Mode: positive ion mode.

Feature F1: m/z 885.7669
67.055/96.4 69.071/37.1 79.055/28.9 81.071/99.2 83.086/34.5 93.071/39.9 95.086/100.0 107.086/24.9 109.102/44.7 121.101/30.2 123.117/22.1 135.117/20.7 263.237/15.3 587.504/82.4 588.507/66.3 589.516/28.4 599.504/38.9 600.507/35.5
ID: Tentative composition C55H101N2O6+. This ion alone may not settle the call. Retention 12.6 min.
Assigned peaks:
  m/z 589.516 C33H69N2O6+
  m/z 135.117 C10H15+
  m/z 123.117 C9H15+
  m/z 121.101 C9H13+
  m/z 109.102 C8H13+
  m/z 107.086 C8H11+
  m/z 95.086 C7H11+
  m/z 93.071 C7H9+
  m/z 83.086 C6H11+
  m/z 81.071 C6H9+
  m/z 79.055 C6H7+
  m/z 69.071 C5H9+
  m/z 67.055 C5H7+

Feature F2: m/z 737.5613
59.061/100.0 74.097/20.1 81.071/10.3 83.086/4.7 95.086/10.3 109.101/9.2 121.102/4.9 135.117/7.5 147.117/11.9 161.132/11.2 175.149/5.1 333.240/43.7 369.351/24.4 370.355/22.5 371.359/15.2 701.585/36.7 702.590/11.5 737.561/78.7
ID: Low-mass fragments fit 147.117 C11H15+, 135.117 C10H15+, 109.101 C8H13+, 95.086 C7H11+, 81.071 C6H9+, 74.097 C4H12N+, 59.061 C2H7N2+. No confident formula. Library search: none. Retention 12.6 min.

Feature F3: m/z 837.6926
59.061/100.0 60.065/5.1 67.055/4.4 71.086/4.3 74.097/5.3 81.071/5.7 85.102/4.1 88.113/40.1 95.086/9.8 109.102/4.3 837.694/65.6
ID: The ion is C52H94NaO6+. This ion alone may not settle the call. Much of the strong signal is not assigned to this ion. Retention 12.7 min.

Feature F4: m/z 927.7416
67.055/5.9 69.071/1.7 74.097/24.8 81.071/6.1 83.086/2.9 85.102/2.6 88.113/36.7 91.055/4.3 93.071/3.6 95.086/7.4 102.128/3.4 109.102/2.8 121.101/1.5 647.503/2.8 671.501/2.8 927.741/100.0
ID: Tentative composition C59H100NaO6+. Retention 12.7 min.

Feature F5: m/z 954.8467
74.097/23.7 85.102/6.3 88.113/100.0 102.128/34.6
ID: Tentative composition C61H112NO6+. A better scan would help confirm this. Retention 12.7 min.
Assigned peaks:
  m/z 85.102 C6H13+

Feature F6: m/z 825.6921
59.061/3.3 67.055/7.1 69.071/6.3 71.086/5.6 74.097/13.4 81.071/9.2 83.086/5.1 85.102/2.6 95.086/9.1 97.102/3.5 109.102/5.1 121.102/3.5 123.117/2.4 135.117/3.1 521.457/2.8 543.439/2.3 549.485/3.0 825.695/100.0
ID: The ion is C51H94NaO6+. Class: Glycerolipids. Retention 12.7 min.
Assigned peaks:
  m/z 825.695 C51H94NaO6+ precursor
  m/z 543.439 C33H60NaO4+
  m/z 135.117 C10H15+
  m/z 123.117 C9H15+
  m/z 121.102 C9H13+
  m/z 109.102 C8H13+
  m/z 97.102 C7H13+
  m/z 95.086 C7H11+
  m/z 85.102 C6H13+
  m/z 83.086 C6H11+
  m/z 81.071 C6H9+
  m/z 71.086 C5H11+
  m/z 69.071 C5H9+
  m/z 67.055 C5H7+

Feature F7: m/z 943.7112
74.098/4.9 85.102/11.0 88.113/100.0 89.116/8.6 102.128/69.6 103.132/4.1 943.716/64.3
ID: The ion is C59H100KO6+. This ion alone may not settle the call. Much of the strong signal is not assigned to this ion. Retention 12.7 min.

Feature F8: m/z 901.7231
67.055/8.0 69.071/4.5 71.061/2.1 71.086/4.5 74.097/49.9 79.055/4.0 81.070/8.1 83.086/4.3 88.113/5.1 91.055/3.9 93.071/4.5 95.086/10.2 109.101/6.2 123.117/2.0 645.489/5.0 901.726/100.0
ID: Tentative composition C57H98NaO6+. Retention 12.7 min.

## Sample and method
Species: Homo sapiens
Run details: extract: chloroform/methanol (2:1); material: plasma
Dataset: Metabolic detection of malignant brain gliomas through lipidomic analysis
